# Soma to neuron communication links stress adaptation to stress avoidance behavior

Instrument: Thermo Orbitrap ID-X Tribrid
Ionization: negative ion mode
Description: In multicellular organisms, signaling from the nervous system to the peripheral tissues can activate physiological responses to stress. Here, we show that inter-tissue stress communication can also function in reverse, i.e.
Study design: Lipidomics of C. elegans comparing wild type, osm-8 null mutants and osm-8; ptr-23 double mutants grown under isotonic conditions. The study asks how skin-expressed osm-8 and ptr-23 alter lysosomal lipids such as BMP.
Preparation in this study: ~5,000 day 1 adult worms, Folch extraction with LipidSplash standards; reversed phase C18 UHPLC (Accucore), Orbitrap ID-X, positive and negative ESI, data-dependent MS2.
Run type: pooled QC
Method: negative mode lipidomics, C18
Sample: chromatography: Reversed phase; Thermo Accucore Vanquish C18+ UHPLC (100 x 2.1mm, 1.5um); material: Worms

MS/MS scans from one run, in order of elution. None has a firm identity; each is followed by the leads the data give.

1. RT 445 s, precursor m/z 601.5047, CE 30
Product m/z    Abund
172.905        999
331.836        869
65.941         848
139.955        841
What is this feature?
Reads as inorganic or metal-containing ion. Confidence 0.65. The spectrum may be mixed.

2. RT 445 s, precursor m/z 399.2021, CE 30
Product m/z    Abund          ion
59.014         999            C2H3O2-
237.245        393
87.009         352            C3H3O3-
Annotation?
Best ion formula, uncertain: C20H31O8-. Confidence 0.90. The spectrum may be mixed.

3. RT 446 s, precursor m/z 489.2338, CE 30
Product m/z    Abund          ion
59.014         999            C2H3O2-
57.035         615            C3H5O-
87.009         436            C3H3O3-
85.905         345
405.339        303
333.049        298
What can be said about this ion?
Best ion formula, uncertain: C23H37O11-. A better scan would help confirm this. Confidence 0.88. The spectrum may be mixed.

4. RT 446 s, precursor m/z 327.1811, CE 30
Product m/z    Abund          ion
59.014         999            C2H3O2-
87.009         783            C3H3O3-
113.060        745            C6H9O2-
76.990         586
189.871        543
What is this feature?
Best ion formula, uncertain: C17H27O6-. Confidence 0.89. The spectrum may be mixed.

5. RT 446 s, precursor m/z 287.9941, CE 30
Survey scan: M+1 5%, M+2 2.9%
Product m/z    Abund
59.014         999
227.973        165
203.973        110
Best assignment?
Mass differences fit C2H4O2 to 227.973. Formula candidates: C8H8N3O5P2- (score 0.67, explains 71%). If right, neutral C8H9N3O5P2, [M-H]-. Assuming C8H8N3O5P2-: assigned ions: 227.973 C6H4N3O3P2-, 203.973 C4H4N3O3P2-, 59.014 C2H3O2-. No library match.

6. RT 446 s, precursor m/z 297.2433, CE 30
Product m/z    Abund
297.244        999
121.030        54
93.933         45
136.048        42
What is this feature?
The ion is C18H33O3-. A better scan would help confirm this. The spectrum may be mixed.

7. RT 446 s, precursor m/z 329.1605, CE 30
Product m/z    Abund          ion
59.014         999            C2H3O2-
329.161        671            C16H25O7- (precursor)
87.009         323            C3H3O3-
129.054        231
Annotation?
Best ion formula, uncertain: C16H25O7-. Confidence 0.72. The spectrum may be mixed.

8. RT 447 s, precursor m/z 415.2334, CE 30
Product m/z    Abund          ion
59.014         999            C2H3O2-
87.009         430            C3H3O3-
415.233        262            C21H35O8- (precursor)
112.986        187
185.082        169            C9H13O4-
102.032        166
103.965        166
327.300        165
143.072        163            C7H11O3-
Annotation?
Best ion formula, uncertain: C21H35O8-. Confidence 0.65. The spectrum may be mixed.

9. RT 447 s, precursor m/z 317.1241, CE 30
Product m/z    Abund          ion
59.014         999            C2H3O2-
99.046         685            C5H7O2-
87.009         338            C3H3O3-
57.034         228            C3H5O-
113.061        218            C6H9O2-
201.789        158
51.897         155
67.945         149
Best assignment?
Best ion formula, uncertain: C14H21O8-. Confidence 0.57. The spectrum may be mixed.

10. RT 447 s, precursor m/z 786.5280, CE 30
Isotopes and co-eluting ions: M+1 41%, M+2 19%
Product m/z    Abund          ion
279.233        999            C18H31O2-
280.237        771
225.186        464            C14H25O2-
713.489        401
303.234        272            C20H31O2-
251.203        247
168.043        226            C4H11NO4P-
302.223        208
293.215        186            C21H27N-•
301.218        170            C20H29O2-
226.189        152
142.917        146
What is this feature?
Best ion formula, uncertain: C42H77NO10P-. Likely class: Glycerophospholipids. Confidence 0.76.

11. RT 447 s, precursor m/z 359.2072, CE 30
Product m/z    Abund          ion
59.014         999            C2H3O2-
87.045         164            C4H7O2-
97.066         126            C6H9O-
133.027        120
246.296        111
Annotation?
Best ion formula, uncertain: C18H31O7-. Confidence 0.85. The spectrum may be mixed.

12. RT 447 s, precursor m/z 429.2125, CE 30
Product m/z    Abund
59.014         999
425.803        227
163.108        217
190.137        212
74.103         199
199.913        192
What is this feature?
Best ion formula, uncertain: C21H33O9-. A better scan would help confirm this. The spectrum may be mixed.

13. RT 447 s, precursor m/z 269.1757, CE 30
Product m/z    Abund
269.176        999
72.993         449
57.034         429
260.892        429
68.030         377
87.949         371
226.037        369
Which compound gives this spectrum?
Best ion formula, uncertain: C15H25O4-. The spectrum may be mixed.

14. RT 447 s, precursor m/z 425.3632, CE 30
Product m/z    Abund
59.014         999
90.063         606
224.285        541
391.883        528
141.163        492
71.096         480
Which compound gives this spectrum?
The ion is C26H49O4-. A better scan would help confirm this. Much of the strong signal is not assigned to this ion. The spectrum may be mixed.

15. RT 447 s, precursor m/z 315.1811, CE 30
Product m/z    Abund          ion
59.014         999            C2H3O2-
87.008         352            C3H3O3-
315.184        351            C16H27O6- (precursor)
157.052        209
255.198        179
87.046         146            C4H7O2-
299.918        132
Best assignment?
The ion is C16H27O6-. A better scan would help confirm this. Confidence 0.97. The spectrum may be mixed.

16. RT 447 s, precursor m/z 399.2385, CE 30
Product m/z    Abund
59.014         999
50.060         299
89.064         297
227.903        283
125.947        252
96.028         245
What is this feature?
The ion is C21H35O7-. A better scan would help confirm this. Much of the strong signal is not assigned to this ion. The spectrum may be mixed.

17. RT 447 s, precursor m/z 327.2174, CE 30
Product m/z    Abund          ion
59.014         999            C2H3O2-
277.996        361
Which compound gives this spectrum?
Best ion formula, uncertain: C18H31O5-. A better scan would help confirm this. Confidence 0.83. The spectrum may be mixed.

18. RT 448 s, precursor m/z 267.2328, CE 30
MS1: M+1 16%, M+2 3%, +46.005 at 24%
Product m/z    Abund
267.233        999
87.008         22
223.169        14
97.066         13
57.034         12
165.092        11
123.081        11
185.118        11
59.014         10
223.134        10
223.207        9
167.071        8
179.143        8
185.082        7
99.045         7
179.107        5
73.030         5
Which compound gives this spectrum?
Ion C17H31O2-, likely [M-H]- of C17H32O2; structure open.

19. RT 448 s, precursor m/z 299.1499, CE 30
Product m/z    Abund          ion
299.151        999            C15H23O6- (precursor)
87.009         878            C3H3O3-
217.004        732
59.014         561            C2H3O2-
148.137        316
91.889         262
Which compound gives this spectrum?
Best ion formula, uncertain: C15H23O6-. A better scan would help confirm this. Confidence 0.83. The spectrum may be mixed.

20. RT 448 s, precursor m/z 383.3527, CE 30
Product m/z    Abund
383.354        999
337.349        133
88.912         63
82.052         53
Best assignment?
The ion is C24H47O3-. The spectrum may be mixed.

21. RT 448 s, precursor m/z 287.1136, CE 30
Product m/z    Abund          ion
59.014         999            C2H3O2-
87.009         133            C3H3O3-
227.975        132
287.115        114            C13H19O7- (precursor)
203.975        84
99.046         80             C5H7O2-
143.111        68
143.869        68
Annotation?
Best ion formula, uncertain: C13H19O7-. Confidence 0.56. The spectrum may be mixed.

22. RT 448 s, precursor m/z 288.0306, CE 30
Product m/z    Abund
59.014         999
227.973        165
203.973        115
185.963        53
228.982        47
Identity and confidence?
Formula candidates: C11H12Cl2N3O2- (score 0.25, explains 94%). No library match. The spectrum may be mixed.
